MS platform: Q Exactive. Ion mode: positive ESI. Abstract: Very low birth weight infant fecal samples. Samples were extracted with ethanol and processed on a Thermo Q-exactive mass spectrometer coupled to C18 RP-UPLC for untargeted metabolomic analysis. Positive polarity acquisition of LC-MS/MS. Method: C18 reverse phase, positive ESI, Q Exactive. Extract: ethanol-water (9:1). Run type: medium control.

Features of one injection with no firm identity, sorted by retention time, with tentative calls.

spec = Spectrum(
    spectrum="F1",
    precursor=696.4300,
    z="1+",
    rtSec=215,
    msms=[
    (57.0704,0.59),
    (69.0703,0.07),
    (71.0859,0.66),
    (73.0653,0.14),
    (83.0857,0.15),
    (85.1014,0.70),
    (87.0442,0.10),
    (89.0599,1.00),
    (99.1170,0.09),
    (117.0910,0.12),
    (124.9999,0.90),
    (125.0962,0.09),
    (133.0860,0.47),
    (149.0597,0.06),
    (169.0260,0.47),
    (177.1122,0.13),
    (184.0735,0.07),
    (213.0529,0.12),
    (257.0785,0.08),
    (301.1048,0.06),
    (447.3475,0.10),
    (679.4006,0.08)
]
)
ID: Small ions: 99.1170 C7H15+, 89.0599 C4H9O2+, 87.0442 C4H7O2+, 85.1014 C6H13+, 83.0857 C6H11+, 73.0653 C4H9O+, 71.0859 C5H11+, 69.0703 C5H9+, 57.0704 C4H9+. Often a marker: 89.0599 (polyethylene glycol unit); isomers are possible.

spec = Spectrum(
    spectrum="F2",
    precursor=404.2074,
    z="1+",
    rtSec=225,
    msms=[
    (55.0548,0.20,"C4H7+"),
    (67.0546,0.15,"C5H7+"),
    (81.0701,0.24,"C6H9+"),
    (83.0857,0.18,"C6H11+"),
    (85.0649,0.16,"C5H9O+"),
    (93.0701,0.24,"C7H9+"),
    (95.0857,0.26,"C7H11+"),
    (97.1013,0.33,"C7H13+"),
    (105.0336,0.39,"C7H5O+"),
    (107.0856,0.23,"C8H11+"),
    (109.1013,0.19,"C8H13+"),
    (123.0805,0.23,"C8H11O+"),
    (125.0961,0.52,"C8H13O+"),
    (149.0598,0.38,"C9H9O2+"),
    (163.0755,0.89,"C10H11O2+"),
    (179.0704,0.70,"C10H11O3+"),
    (189.1123,0.54,"C9H17O4+"),
    (201.1482,0.28,"C11H21O3+"),
    (227.1272,0.20,"C12H19O4+"),
    (369.2273,1.00),
    (370.2309,0.28),
    (387.2384,0.23)
]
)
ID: Likely formula C22H26O6 ([M+NH4]+, ion C22H30NO6+). A better scan would help confirm this.

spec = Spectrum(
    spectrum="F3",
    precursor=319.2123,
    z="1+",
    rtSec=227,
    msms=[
    (55.0548,0.11,"C4H7+"),
    (57.0704,0.09,"C4H9+"),
    (71.0131,0.12,"C3H3O2+"),
    (71.0495,0.04,"C4H7O+"),
    (83.0493,0.31,"C5H7O+"),
    (89.0234,1.00,"C3H5O3+"),
    (90.0268,0.03),
    (91.0391,0.03),
    (97.0649,0.03),
    (101.0598,0.07,"C5H9O2+"),
    (113.0598,0.18,"C6H9O2+"),
    (135.0289,0.03),
    (143.0704,0.13,"C7H11O3+"),
    (145.0860,0.20,"C7H13O3+"),
    (147.0289,0.06,"C5H7O5+"),
    (149.0598,0.03),
    (169.1224,0.12,"C10H17O2+"),
    (173.0810,0.07,"C8H13O4+"),
    (191.0913,0.03),
    (197.1900,0.03),
    (199.1328,0.08,"C11H19O3+"),
    (247.1538,0.04)
]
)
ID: Ion formula probably C16H31O6+. This ion alone may not settle the call.

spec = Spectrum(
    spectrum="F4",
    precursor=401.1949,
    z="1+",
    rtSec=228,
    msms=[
    (81.0701,0.05,"C6H9+"),
    (93.0699,0.06,"C7H9+"),
    (95.0856,0.05,"C7H11+"),
    (99.0442,0.04,"C5H7O2+"),
    (105.0336,0.18,"C7H5O+"),
    (107.0855,0.05,"C8H11+"),
    (109.1013,0.06,"C8H13+"),
    (125.0961,0.05,"C8H13O+"),
    (133.1011,0.04,"C10H13+"),
    (143.0857,0.04,"C11H11+"),
    (145.1013,0.27,"C11H13+"),
    (149.0599,1.00,"C9H9O2+"),
    (150.0633,0.09),
    (155.0857,0.05,"C12H11+"),
    (163.0756,0.05,"C10H11O2+"),
    (173.0962,0.11,"C12H13O+"),
    (191.1066,0.13,"C12H15O2+"),
    (209.1533,0.04,"C13H21O2+"),
    (211.0968,0.06,"C11H15O4+"),
    (235.1332,0.05,"C14H19O3+"),
    (293.2105,0.03),
    (367.2485,0.05)
]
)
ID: Likely formula C23H28O6 ([M+H]+, ion C23H29O6+).
Chance of each structure for C23H28O6 [M+H]+: CCc1ccc(C2CC(O)C(O)C(OC)O2)cc1Cc1ccc2c(c1)OCCO2: 0.12; CCc1ccc(C2OC(CO)CC(O)C2O)cc1Cc1ccc2c(c1)OCCO2: 0.10; CCc1ccc(C2OC(C)C(O)C(O)C2O)cc1Cc1ccc2c(c1)OCCO2 (in silico): 0.04; not listed: 0.74

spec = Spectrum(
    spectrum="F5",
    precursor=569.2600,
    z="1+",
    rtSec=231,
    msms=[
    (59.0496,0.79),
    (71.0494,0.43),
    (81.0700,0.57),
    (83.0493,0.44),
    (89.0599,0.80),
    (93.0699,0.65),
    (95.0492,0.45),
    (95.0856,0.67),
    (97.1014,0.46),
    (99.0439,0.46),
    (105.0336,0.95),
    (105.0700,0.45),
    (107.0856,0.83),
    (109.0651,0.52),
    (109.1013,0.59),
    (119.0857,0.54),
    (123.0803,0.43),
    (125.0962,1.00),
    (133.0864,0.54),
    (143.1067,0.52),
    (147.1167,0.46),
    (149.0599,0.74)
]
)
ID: Small ions: 147.1167 C11H15+, 133.0864 C6H13O3+, 119.0857 C9H11+, 109.1013 C8H13+, 107.0856 C8H11+, 105.0700 C8H9+, 97.1014 C7H13+, 95.0856 C7H11+, 93.0699 C7H9+, 89.0599 C4H9O2+, 81.0700 C6H9+, 71.0494 C4H7O+, 59.0496 C3H7O+. Often a marker: 133.0864 (polyethylene glycol unit), 89.0599 (polyethylene glycol unit); isomers are possible. Formula candidates: C28H41O12+, score 0.32.

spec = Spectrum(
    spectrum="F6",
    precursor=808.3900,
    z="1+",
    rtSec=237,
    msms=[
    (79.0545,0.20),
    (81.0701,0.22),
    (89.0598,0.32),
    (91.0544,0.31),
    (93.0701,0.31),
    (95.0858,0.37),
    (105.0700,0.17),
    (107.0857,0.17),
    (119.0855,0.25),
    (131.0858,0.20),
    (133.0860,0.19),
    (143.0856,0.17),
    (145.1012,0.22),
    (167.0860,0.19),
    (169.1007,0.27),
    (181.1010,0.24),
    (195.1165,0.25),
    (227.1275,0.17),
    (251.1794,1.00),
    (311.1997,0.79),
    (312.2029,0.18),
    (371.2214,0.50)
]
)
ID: Small ions: 169.1007 C13H13+, 145.1012 C11H13+, 143.0856 C11H11+, 131.0858 C10H11+, 119.0855 C9H11+, 107.0857 C8H11+, 105.0700 C8H9+, 95.0858 C7H11+, 93.0701 C7H9+, 91.0544 C7H7+, 89.0598 C4H9O2+, 81.0701 C6H9+, 79.0545 C6H7+. Often a marker: 91.0544 (benzyl or tropylium), 89.0598 (polyethylene glycol unit); isomers are possible.

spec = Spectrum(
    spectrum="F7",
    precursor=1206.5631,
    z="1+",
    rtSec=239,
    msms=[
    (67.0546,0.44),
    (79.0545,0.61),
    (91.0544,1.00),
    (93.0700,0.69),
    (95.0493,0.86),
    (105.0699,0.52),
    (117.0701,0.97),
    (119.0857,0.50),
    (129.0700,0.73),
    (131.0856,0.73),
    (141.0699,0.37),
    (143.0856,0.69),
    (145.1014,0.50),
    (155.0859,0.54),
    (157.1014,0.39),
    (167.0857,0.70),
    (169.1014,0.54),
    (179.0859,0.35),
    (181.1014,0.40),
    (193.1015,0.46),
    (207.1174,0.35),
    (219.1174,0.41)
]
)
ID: Small ions: 169.1014 C13H13+, 157.1014 C12H13+, 155.0859 C12H11+, 145.1014 C11H13+, 143.0856 C11H11+, 141.0699 C11H9+, 131.0856 C10H11+, 129.0700 C10H9+, 119.0857 C9H11+, 117.0701 C9H9+, 105.0699 C8H9+, 93.0700 C7H9+, 91.0544 C7H7+, 79.0545 C6H7+, 67.0546 C5H7+. Often a marker: 91.0544 (benzyl or tropylium); isomers are possible.

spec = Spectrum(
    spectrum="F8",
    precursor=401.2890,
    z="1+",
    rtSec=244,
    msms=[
    (57.0704,0.01),
    (59.0496,0.03,"C3H7O+"),
    (69.0703,0.01,"C5H9+"),
    (71.0858,0.01),
    (74.0969,0.02),
    (81.0700,0.02,"C6H9+"),
    (83.0493,0.01,"C5H7O+"),
    (83.0858,0.01),
    (93.0700,0.03,"C7H9+"),
    (95.0490,0.01,"C6H7O+"),
    (95.0857,0.02,"C7H11+"),
    (105.0336,0.10,"C7H5O+"),
    (107.0857,0.02,"C8H11+"),
    (109.1012,0.01,"C8H13+"),
    (121.1010,0.01,"C9H13+"),
    (125.0963,0.01,"C8H13O+"),
    (147.0442,0.10,"C9H7O2+"),
    (149.0600,0.04,"C9H9O2+"),
    (163.0756,0.23,"C10H11O2+"),
    (175.0754,0.02,"C11H11O2+"),
    (205.0862,0.13,"C12H13O3+"),
    (401.2878,1.00,"C22H41O6+ precursor")
]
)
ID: Ion formula probably C22H41O6+. A better scan would help confirm this.

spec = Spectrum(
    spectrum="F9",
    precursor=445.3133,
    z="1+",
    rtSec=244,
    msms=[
    (57.0704,0.07,"C4H9+"),
    (69.0703,0.07,"C5H9+"),
    (71.0495,0.06,"C4H7O+"),
    (81.0701,0.09,"C6H9+"),
    (83.0858,0.06,"C6H11+"),
    (93.0701,0.06,"C7H9+"),
    (95.0493,0.07,"C6H7O+"),
    (95.0856,0.09,"C7H11+"),
    (99.0441,0.12,"C5H7O2+"),
    (107.0493,0.06,"C7H7O+"),
    (107.0855,0.07,"C8H11+"),
    (109.1013,0.06,"C8H13+"),
    (119.0860,0.06,"C9H11+"),
    (120.9662,0.21),
    (125.0959,0.07,"C8H13O+"),
    (149.0600,0.13,"C9H9O2+"),
    (163.0753,0.06,"C10H11O2+"),
    (177.0548,0.05),
    (209.0816,0.05),
    (311.1482,0.07),
    (348.2509,0.12),
    (445.3142,1.00,"C22H46NaO7+ precursor")
]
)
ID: Ion formula probably C22H46NaO7+. This ion alone may not settle the call.

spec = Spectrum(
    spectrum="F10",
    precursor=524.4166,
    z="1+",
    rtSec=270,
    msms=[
    (55.0547,0.05,"C4H7+"),
    (57.0704,0.14,"C4H9+"),
    (69.0702,0.22,"C5H9+"),
    (71.0859,0.11,"C5H11+"),
    (83.0857,0.14,"C6H11+"),
    (85.1013,0.12,"C6H13+"),
    (87.0442,0.11,"C4H7O2+"),
    (89.0598,1.00),
    (90.0631,0.04),
    (95.0856,0.05,"C7H11+"),
    (97.1013,0.24,"C7H13+"),
    (109.1013,0.08,"C8H13+"),
    (111.1169,0.30,"C8H15+"),
    (121.0648,0.05,"C8H9O+"),
    (123.1169,0.04,"C9H15+"),
    (125.1325,0.17,"C9H17+"),
    (133.0860,0.62),
    (149.0598,0.33,"C9H9O2+"),
    (177.1123,0.18),
    (327.2011,0.14,"C14H31O8+"),
    (447.3468,0.05),
    (507.3892,0.08,"C27H55O8+ loss of NH3")
]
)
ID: Likely formula C27H54O8 ([M+NH4]+, ion C27H58NO8+). A better scan would help confirm this.

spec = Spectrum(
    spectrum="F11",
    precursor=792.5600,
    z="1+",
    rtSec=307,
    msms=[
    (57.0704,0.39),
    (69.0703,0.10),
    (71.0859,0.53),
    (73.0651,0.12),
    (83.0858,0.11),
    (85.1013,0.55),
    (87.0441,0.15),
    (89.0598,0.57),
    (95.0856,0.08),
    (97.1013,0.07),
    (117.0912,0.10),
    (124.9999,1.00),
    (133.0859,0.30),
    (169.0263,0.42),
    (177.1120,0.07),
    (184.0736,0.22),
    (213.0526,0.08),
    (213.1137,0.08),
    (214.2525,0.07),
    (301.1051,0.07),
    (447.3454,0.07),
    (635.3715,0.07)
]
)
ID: Small ions: 97.1013 C7H13+, 95.0856 C7H11+, 89.0598 C4H9O2+, 87.0441 C4H7O2+, 85.1013 C6H13+, 83.0858 C6H11+, 73.0651 C4H9O+, 71.0859 C5H11+, 69.0703 C5H9+, 57.0704 C4H9+. Often a marker: 89.0598 (polyethylene glycol unit); isomers are possible.

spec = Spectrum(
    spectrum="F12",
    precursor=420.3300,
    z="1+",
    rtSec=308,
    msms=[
    (57.0704,0.13,"C4H9+ (piece *CCCC)"),
    (71.0858,0.02),
    (73.0287,0.02),
    (85.1012,0.01),
    (89.0598,0.02),
    (99.1168,0.01),
    (133.0858,0.01),
    (171.1380,1.00,"C10H19O2+ (piece *CCOC(=O)C(CC)CCCC)"),
    (172.1414,0.11)
]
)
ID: [M+NH4]+ of C22H42O6, probably Triethylene glycol bis(2-ethylhexanoate), CCCCC(CC)C(=O)OCCOCCOCCOC(=O)C(CC)CCCC.
Chance of each structure for C22H42O6 [M+NH4]+: Triethylene glycol bis(2-ethylhexanoate), CCCCC(CC)C(=O)OCCOCCOCCOC(=O)C(CC)CCCC: 0.76; not listed: 0.24

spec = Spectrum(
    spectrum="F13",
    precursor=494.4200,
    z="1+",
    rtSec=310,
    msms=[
    (57.0704,0.39,"C4H9+"),
    (69.0702,0.56,"C5H9+"),
    (71.0859,0.31,"C5H11+"),
    (81.0701,0.82,"C6H9+"),
    (83.0857,0.24,"C6H11+"),
    (93.0699,0.51,"C7H9+"),
    (95.0856,0.83,"C7H11+"),
    (97.0649,0.31,"C6H9O+"),
    (107.0855,0.61,"C8H11+"),
    (109.1012,0.86,"C8H13+"),
    (119.0856,0.39,"C9H11+"),
    (121.1012,0.54,"C9H13+"),
    (123.1168,0.34,"C9H15+"),
    (127.1115,0.23,"C8H15O+"),
    (133.1012,0.35,"C10H13+"),
    (135.1168,0.56,"C10H15+"),
    (147.1168,0.42,"C11H15+"),
    (149.1327,0.56,"C11H17+"),
    (161.1328,0.27,"C12H17+"),
    (179.0468,0.33),
    (205.0260,1.00),
    (223.0369,0.45)
]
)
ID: Ion formula probably C30H56NO4+.
Chance of each structure for C30H52O4 [M+NH4]+: CC(C)=CCCC(C)=CCCC(C)=CCCC(O)C1(C)CCC(C2(C)CCC(C(C)(C)O)O2)O1: 0.07; CC(C)=CCCC(C)=CCCC(C)(O)C1CCC(C2(C)CCC(C(C)(O)CCC=C(C)C)O2)O1: 0.07; not listed: 0.86

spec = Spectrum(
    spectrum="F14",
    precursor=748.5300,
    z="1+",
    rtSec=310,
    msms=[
    (57.0704,0.41,"C4H9+"),
    (71.0859,0.50,"C5H11+"),
    (73.0650,0.07,"C4H9O+"),
    (83.0858,0.12,"C6H11+"),
    (85.1013,0.55,"C6H13+"),
    (86.0965,0.06),
    (87.0443,0.11,"C4H7O2+"),
    (89.0598,0.56,"C4H9O2+"),
    (99.1169,0.05,"C7H15+"),
    (117.0908,0.08,"C6H13O2+"),
    (124.9999,1.00,"C2H6O4P+"),
    (133.0860,0.33,"C6H13O3+"),
    (149.0600,0.05,"C9H9O2+"),
    (169.0262,0.57,"C4H10O5P+"),
    (177.1121,0.09,"C8H17O4+"),
    (184.0734,0.72,"C5H15NO4P+"),
    (185.0768,0.07),
    (213.0526,0.14,"C6H14O6P+"),
    (257.0775,0.09,"C8H18O7P+"),
    (447.3466,0.08),
    (591.3503,0.11,"C26H56O12P+"),
    (592.3542,0.05)
]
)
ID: Ion formula probably C36H79NO12P+.

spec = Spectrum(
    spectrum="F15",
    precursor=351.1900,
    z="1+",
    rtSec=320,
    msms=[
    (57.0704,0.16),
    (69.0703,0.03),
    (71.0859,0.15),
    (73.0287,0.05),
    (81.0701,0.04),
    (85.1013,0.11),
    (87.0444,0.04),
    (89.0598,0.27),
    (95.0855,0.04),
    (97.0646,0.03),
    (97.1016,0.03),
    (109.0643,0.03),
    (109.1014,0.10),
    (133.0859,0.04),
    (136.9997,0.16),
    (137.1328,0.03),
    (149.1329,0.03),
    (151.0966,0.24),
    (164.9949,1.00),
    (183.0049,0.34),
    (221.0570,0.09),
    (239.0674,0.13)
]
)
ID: Small ions: 109.1014 C8H13+, 89.0598 C4H9O2+, 85.1013 C6H13+, 73.0287 C3H5O2+, 71.0859 C5H11+, 57.0704 C4H9+. Often a marker: 89.0598 (polyethylene glycol unit); isomers are possible.
